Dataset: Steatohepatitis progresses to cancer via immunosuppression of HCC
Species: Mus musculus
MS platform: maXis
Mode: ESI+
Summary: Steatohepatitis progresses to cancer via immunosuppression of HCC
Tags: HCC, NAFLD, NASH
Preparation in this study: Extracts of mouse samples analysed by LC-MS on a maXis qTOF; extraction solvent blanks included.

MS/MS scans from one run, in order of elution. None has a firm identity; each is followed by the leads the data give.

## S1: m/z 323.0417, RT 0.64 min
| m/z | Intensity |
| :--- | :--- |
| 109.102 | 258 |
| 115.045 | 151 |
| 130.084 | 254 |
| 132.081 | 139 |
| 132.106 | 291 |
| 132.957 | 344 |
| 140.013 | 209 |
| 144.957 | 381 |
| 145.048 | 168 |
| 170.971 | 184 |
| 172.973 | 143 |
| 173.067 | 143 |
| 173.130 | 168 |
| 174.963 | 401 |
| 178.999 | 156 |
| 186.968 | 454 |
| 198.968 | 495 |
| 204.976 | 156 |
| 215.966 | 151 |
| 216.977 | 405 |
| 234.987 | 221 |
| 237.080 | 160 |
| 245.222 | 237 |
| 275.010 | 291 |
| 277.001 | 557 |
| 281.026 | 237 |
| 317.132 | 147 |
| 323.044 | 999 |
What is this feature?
Neutral losses: C2H6O to 277.001. Small ions: 109.102 C8H13+.

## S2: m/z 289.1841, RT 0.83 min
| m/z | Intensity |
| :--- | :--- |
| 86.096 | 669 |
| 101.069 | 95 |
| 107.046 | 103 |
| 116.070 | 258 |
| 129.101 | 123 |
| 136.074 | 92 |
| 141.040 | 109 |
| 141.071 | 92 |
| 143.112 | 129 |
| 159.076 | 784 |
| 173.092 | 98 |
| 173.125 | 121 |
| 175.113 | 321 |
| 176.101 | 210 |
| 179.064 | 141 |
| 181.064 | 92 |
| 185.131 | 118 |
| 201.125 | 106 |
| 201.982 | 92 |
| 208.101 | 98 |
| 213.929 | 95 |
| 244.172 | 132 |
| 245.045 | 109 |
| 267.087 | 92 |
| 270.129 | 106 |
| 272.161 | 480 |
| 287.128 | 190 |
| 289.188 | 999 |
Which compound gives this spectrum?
Small ions: 116.070 C5H10NO2+, 101.069 C4H9N2O+, 86.096 C5H12N+. Candidate ion formulas, none certain: C12H25N4O4+ 0.14.

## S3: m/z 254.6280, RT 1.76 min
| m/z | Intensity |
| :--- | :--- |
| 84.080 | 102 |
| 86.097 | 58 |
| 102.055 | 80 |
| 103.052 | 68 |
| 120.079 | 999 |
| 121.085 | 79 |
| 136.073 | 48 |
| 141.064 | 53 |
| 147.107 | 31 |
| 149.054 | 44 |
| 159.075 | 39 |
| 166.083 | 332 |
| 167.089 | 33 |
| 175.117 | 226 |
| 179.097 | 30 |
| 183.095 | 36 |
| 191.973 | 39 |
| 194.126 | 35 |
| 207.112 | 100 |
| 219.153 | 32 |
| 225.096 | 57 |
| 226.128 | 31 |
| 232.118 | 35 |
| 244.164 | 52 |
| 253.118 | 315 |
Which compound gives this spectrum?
No confident match or formula.

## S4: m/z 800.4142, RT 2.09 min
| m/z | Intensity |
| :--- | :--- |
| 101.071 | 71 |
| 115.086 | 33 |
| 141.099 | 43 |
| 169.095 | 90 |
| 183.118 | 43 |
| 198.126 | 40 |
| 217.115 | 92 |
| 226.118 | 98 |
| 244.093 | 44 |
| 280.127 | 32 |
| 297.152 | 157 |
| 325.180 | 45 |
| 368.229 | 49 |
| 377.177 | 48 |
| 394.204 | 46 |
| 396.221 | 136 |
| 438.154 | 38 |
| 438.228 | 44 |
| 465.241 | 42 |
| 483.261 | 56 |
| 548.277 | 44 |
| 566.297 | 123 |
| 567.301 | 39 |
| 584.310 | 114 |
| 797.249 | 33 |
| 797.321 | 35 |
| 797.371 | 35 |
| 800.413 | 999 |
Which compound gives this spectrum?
Ion formula probably C34H58N9O13+.
Peak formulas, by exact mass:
101.071: C4H9N2O+
115.086: C5H11N2O+
169.095: C8H13N2O2+
198.126: C14H16N+
226.118: C10H16N3O3+
800.413: C34H58N9O13+ (precursor)

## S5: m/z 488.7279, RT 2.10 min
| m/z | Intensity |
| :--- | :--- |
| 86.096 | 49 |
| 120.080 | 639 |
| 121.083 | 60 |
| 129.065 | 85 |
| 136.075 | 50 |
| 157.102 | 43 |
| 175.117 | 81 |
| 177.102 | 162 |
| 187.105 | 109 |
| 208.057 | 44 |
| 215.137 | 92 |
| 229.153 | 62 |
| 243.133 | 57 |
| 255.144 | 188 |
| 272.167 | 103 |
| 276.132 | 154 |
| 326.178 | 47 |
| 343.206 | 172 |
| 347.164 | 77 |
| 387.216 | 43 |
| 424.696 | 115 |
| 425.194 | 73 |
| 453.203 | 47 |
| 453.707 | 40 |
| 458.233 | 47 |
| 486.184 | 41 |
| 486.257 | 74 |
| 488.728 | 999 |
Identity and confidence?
Small ions: 120.080 C8H10N+, 86.096 C5H12N+.

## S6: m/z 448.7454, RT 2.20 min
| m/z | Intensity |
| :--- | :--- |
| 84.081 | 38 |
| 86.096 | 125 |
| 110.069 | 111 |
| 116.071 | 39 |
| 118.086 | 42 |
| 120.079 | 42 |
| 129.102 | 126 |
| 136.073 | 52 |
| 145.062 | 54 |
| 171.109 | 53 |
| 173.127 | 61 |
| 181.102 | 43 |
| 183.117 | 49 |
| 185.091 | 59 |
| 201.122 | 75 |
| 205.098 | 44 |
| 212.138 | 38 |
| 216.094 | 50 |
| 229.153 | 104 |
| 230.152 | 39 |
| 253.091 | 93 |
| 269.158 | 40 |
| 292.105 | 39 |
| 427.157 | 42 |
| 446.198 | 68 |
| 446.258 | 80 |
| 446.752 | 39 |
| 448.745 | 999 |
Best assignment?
Small ions: 118.086 C5H12NO2+, 116.071 C5H10NO2+, 86.096 C5H12N+, 84.081 C5H10N+.

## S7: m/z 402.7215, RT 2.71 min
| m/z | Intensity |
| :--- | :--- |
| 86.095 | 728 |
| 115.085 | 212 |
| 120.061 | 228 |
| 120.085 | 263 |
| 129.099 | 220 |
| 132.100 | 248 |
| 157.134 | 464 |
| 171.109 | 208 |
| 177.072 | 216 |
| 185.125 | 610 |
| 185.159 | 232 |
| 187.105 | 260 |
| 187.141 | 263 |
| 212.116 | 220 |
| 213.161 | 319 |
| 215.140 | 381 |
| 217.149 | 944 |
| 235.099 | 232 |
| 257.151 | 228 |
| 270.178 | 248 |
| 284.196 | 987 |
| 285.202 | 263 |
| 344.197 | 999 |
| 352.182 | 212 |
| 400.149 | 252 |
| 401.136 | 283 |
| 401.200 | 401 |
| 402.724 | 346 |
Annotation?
Small ions: 157.134 C8H17N2O+, 115.085 C5H11N2O+, 86.095 C5H12N+.

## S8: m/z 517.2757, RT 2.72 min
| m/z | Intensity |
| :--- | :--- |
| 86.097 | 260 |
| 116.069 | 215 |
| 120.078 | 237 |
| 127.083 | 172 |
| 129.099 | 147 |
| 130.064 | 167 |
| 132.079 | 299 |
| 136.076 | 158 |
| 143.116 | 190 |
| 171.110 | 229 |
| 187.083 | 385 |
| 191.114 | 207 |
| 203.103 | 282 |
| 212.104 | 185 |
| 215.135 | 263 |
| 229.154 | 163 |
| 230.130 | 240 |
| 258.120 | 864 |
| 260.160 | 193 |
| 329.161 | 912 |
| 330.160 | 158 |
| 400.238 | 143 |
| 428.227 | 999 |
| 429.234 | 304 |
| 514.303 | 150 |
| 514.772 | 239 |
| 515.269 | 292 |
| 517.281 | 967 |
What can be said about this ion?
Small ions: 116.069 C5H10NO2+, 86.097 C5H12N+.

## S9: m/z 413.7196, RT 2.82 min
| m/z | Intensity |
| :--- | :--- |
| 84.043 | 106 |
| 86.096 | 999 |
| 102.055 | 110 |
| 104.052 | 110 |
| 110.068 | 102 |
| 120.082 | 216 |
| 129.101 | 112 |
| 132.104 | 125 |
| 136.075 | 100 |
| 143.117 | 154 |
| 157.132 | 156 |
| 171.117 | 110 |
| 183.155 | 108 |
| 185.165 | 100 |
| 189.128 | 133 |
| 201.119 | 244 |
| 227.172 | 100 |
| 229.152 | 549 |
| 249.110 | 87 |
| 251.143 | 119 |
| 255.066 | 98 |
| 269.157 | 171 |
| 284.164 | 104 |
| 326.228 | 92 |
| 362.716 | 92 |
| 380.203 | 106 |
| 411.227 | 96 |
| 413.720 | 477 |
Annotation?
Small ions: 102.055 C4H8NO2+, 86.096 C5H12N+.

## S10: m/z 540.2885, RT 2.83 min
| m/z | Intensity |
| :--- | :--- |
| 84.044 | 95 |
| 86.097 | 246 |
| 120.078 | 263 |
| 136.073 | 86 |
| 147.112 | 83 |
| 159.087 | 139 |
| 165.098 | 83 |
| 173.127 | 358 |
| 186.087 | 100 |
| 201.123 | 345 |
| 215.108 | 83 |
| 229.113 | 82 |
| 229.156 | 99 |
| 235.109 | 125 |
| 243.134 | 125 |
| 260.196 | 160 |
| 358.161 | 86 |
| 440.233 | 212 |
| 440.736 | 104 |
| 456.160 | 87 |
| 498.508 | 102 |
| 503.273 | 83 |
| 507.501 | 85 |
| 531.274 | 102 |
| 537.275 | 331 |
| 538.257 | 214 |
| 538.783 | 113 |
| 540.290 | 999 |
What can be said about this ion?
Small ions: 86.097 C5H12N+, 84.044 C4H6NO+.

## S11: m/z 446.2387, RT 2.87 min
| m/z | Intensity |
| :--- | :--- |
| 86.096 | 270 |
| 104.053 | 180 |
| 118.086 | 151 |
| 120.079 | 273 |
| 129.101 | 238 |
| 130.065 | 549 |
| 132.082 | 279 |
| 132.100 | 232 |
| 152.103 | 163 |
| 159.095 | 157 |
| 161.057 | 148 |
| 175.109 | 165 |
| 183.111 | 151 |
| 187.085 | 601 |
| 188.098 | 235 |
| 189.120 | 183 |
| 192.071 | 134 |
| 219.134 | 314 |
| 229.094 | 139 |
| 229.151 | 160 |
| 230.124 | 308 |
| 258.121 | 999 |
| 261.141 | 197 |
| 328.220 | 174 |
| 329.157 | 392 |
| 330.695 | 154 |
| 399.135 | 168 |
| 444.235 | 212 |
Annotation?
Small ions: 118.086 C5H12NO2+, 86.096 C5H12N+.

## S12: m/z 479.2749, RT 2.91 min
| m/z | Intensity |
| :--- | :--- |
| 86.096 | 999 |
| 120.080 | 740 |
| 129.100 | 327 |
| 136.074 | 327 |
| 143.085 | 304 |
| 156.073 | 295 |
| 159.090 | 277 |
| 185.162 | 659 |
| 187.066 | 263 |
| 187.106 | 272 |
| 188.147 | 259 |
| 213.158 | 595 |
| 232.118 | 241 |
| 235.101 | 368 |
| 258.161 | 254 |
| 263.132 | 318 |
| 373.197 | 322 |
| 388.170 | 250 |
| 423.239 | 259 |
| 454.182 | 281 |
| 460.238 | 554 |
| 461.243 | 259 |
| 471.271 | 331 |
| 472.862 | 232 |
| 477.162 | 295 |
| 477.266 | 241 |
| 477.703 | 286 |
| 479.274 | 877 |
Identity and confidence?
Small ions: 86.096 C5H12N+.

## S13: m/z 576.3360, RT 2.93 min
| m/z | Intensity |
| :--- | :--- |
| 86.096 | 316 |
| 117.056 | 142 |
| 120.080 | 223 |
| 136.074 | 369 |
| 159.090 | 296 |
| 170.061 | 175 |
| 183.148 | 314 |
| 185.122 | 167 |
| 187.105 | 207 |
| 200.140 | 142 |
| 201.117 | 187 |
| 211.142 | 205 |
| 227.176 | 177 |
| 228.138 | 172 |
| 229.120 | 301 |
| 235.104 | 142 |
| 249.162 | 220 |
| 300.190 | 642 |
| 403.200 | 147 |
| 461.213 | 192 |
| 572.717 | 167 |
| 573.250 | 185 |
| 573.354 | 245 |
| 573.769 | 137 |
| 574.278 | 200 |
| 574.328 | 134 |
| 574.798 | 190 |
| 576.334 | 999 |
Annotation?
Ion formula probably C29H46N5O7+. This spectrum alone may not be enough to confirm it.
Peak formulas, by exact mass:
86.096: C5H12N+
120.080: C8H10N+
136.074: C8H10NO+
159.090: C10H11N2+
183.148: C10H19N2O+
211.142: C11H19N2O2+
228.138: C15H18NO+
229.120: C15H17O2+
249.162: C19H21+
576.334: C29H46N5O7+ (precursor)

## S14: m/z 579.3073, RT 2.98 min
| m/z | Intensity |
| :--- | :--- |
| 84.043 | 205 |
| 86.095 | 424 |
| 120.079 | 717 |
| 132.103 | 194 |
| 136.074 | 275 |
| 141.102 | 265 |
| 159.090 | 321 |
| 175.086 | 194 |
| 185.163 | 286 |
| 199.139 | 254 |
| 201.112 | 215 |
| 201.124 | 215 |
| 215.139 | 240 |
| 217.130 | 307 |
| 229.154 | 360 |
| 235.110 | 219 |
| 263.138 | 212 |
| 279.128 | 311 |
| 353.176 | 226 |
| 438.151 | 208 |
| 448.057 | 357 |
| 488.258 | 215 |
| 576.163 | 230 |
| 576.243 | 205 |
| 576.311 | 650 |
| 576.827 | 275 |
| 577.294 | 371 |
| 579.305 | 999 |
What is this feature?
Small ions: 86.095 C5H12N+.

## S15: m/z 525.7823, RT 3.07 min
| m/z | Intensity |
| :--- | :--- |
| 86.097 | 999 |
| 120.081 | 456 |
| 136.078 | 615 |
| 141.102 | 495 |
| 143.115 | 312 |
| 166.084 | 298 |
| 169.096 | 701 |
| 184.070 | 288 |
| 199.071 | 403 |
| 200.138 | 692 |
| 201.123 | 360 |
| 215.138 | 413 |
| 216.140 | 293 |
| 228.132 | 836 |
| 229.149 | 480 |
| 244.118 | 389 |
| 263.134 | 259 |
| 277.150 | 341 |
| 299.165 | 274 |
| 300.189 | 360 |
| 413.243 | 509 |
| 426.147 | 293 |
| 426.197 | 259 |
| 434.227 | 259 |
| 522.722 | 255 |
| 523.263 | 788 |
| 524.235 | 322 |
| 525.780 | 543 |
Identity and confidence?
Small ions: 86.097 C5H12N+.
